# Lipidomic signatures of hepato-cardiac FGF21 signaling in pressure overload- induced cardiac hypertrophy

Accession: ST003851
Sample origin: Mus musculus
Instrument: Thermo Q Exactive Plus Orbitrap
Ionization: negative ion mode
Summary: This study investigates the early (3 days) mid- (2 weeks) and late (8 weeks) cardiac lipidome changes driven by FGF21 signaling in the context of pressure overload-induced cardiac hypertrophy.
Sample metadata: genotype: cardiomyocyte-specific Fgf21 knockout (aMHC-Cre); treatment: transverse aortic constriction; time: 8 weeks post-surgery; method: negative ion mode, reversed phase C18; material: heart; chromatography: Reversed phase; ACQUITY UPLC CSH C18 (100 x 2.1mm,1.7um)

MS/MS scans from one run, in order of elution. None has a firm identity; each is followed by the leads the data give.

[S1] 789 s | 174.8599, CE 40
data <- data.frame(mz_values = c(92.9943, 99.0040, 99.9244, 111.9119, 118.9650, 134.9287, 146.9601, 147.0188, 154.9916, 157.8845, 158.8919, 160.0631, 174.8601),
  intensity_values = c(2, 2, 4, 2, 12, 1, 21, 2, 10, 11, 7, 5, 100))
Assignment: Reads as inorganic or metal-containing ion.

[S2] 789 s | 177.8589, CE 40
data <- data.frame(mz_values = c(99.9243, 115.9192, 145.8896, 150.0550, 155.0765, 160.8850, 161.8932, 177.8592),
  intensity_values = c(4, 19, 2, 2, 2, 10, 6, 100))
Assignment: Reads as inorganic or metal-containing ion.

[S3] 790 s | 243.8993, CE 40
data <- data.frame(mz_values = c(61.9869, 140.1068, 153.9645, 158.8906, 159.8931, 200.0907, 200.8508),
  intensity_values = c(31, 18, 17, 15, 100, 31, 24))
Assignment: Reads as inorganic or metal-containing ion. The spectrum may be mixed.
